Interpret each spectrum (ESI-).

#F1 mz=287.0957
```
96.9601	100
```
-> Likely formula C13H20O5S ([M-H]-, ion C13H19O5S-). (p = 0.81). Energy setting: 27.5.
Peak formulas, by exact mass: m/z 96.9601 HO4S-

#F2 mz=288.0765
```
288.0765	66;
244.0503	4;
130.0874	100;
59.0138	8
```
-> By mass alone: 130.0874 C6H12NO2-, 59.0138 C2H3O2-. Formula candidates: C8H20NO6P2-, score 0.12. Energy setting: 27.5.

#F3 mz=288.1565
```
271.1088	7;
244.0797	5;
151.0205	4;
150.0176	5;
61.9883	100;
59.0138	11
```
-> By mass alone: 59.0138 C2H3O2-. Formula candidates: C12H22N3O5-, score 0.44. Energy setting: 27.5.

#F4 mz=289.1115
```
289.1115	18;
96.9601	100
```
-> Likely formula C13H22O5S ([M-H]-, ion C13H21O5S-). (p = 0.99). Energy setting: 27.5.
Peak formulas, by exact mass: m/z 289.1115 C13H21O5S- precursor | m/z 96.9601 HO4S-

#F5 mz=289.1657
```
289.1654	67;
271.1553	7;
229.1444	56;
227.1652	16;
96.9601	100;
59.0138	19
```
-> Composition C14H25O6-; not identified further. Energy setting: 27.5.

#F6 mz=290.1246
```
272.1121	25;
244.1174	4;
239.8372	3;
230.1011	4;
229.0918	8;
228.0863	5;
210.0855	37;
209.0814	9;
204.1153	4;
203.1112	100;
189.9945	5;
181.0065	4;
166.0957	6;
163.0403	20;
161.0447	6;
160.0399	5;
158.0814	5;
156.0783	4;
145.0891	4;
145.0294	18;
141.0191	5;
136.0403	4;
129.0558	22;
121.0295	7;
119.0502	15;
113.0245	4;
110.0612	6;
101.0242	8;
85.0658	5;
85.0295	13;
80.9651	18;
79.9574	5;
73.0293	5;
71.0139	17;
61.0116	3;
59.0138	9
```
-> Ion formula probably C12H20NO7-. Energy setting: 27.5.

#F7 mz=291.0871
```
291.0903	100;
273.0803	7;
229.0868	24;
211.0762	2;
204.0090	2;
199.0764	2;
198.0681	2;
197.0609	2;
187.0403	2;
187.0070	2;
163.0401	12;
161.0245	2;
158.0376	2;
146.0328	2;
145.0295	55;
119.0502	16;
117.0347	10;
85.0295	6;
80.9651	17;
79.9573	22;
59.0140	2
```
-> Losses from the precursor: C6H10O4 to 145.0295. By mass alone: 85.0295 C4H5O2-. Energy setting: 27.5.

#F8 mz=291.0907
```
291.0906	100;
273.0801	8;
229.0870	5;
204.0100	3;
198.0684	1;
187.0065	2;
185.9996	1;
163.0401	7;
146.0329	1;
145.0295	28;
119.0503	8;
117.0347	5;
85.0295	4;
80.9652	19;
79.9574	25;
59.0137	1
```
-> Losses from the precursor: H2O to 273.0801. By mass alone: 85.0295 C4H5O2-. Formula candidates: C12H19O6S-, score 0.29. Energy setting: 27.5.

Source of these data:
Species named by the depositors: Rostellularia procumbens
Instrument: Q Exactive
Data set: Reference metabolome of Rostellularia procumbens, several tissues, redundant spectra removed
